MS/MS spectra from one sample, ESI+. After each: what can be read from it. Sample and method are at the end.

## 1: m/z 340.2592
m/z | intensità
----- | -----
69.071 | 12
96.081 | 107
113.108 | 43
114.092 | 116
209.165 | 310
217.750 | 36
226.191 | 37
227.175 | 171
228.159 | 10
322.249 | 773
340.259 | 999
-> Losses from the precursor: H2O to 322.249. Fragment formulas: 322.249 C18H32N3O2+, 209.165 C12H21N2O+. [M+H]+ of C18H33N3O3, probably O=C1CCCCCNC(=O)CCCCCNC(=O)CCCCCN1. Class: Lactams. Estimated probability 0.75. It comes off at 202 s.
Possible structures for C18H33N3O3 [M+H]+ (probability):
  O=C1CCCCCNC(=O)CCCCCNC(=O)CCCCCN1 75%
  not listed 25%

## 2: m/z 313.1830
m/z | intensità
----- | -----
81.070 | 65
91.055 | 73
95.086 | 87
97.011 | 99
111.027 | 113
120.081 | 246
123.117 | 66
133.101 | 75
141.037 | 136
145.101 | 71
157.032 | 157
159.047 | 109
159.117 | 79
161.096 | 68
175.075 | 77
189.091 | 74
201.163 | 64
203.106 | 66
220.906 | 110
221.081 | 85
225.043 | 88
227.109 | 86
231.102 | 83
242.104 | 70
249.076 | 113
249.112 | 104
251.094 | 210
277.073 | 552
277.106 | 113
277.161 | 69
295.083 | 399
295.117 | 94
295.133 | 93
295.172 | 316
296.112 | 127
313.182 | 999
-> Losses from the precursor: H2O to 295.172. By mass alone: 133.101 C10H13+, 95.086 C7H11+, 91.055 C7H7+. No confident formula. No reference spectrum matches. It comes off at 206 s.

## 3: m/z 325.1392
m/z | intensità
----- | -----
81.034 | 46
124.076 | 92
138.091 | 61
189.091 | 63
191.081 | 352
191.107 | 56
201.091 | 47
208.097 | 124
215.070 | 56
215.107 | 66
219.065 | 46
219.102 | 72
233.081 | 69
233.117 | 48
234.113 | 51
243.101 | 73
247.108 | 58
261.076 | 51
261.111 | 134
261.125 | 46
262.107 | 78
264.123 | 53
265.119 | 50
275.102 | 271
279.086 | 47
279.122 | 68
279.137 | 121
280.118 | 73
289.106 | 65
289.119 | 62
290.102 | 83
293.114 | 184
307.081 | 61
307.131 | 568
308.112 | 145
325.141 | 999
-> Losses from the precursor: NH3 to 308.112, H2O to 307.131, CH4O to 293.114, H2O + NH3 to 290.102. Assigned ions: 293.114 C14H17N2O5+, 275.102 C14H15N2O4+, 191.081 C10H11N2O2+. Ion formula C15H21N2O6+; adduct and structure open. Estimated probability 1.00. It comes off at 206 s.

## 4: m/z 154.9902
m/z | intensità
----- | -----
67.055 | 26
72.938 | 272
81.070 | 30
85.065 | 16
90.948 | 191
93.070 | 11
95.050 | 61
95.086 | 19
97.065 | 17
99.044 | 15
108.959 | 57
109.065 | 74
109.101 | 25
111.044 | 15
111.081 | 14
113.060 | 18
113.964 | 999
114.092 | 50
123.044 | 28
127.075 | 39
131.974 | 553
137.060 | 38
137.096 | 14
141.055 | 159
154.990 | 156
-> Likely inorganic or metal-containing ion. Estimated probability 0.80. It comes off at 202 s.

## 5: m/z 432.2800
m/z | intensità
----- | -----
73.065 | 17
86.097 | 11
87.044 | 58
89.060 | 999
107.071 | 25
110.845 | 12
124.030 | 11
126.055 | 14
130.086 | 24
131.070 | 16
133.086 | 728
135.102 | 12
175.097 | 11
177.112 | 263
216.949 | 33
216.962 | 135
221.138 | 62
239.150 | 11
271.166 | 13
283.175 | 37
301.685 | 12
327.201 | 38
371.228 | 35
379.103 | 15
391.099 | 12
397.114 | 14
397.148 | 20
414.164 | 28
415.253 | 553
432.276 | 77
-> Assigned ions: 415.253 C18H39O10+, 133.086 C6H13O3+, 89.060 C4H9O2+. [M+NH4]+ of C18H38O10, probably Nonaethylene glycol, OCCOCCOCCOCCOCCOCCOCCOCCOCCO. Estimated probability 0.87. It comes off at 205 s.
Possible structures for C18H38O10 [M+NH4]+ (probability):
  Nonaethylene glycol, OCCOCCOCCOCCOCCOCCOCCOCCOCCO 87%
  not listed 13%

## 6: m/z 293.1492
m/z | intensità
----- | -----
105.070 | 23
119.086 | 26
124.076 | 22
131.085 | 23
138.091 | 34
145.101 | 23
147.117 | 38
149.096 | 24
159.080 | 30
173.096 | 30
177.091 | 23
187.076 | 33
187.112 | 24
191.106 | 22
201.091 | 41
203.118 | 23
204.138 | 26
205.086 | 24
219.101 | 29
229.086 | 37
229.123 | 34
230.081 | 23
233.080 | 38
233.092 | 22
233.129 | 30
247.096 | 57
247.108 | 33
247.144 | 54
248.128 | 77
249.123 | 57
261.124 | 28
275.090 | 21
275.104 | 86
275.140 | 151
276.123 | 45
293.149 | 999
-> Losses from the precursor: NH3 to 276.123, H2O to 275.140, CH3NO to 248.128, CH2O2 to 247.144. Peaks explained: 275.140 C15H19N2O3+, 249.123 C13H17N2O3+, 248.128 C14H18NO3+. Ion C15H21N2O4+, likely [M+H]+ of C15H20N2O4; structure open. Estimated probability 0.83. It comes off at 204 s.

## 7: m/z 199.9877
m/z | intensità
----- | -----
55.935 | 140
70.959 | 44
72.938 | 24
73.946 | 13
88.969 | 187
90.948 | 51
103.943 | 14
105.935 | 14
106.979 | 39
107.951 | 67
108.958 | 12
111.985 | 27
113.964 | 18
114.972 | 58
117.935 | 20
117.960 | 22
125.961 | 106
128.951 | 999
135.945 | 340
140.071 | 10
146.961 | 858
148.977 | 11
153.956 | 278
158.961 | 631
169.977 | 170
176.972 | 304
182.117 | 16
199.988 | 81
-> Likely inorganic or metal-containing ion. Estimated probability 0.80. It comes off at 204 s.

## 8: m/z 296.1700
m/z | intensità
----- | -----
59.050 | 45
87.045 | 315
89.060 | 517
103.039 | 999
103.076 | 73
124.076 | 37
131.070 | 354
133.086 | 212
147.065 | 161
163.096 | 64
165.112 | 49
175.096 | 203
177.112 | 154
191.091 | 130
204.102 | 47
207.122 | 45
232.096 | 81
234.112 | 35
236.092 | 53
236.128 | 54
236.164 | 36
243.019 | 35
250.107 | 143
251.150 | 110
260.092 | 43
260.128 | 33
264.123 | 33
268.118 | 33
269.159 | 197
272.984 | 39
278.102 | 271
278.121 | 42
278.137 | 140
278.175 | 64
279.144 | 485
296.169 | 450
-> Losses from the precursor: NH3 to 279.144, HCN to 269.159, CH3NO to 251.150. Fragment formulas: 279.144 C12H23O7+, 133.086 C6H13O3+, 131.070 C6H11O3+, 103.039 C4H7O3+, 89.060 C4H9O2+, 87.045 C4H7O2+. [M+NH4]+ of C12H22O7; best candidate, uncertain: 1,4,7,10,13,16-hexaoxacyclooctadecan-2-one, O=C1COCCOCCOCCOCCOCCO1. Estimated probability 0.64. It comes off at 204 s.
Possible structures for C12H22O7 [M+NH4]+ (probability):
  1,4,7,10,13,16-hexaoxacyclooctadecan-2-one, O=C1COCCOCCOCCOCCOCCO1 64%
  not listed 36%

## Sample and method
Source given for the study: environmental samples
Study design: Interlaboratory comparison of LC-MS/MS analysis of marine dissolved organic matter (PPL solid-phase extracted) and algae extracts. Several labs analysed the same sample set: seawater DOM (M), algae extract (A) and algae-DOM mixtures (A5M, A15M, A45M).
Extract: PPL solid-phase extraction
Material: algae extract 45% in marine DOM
Method: laboratory 8
Dataset: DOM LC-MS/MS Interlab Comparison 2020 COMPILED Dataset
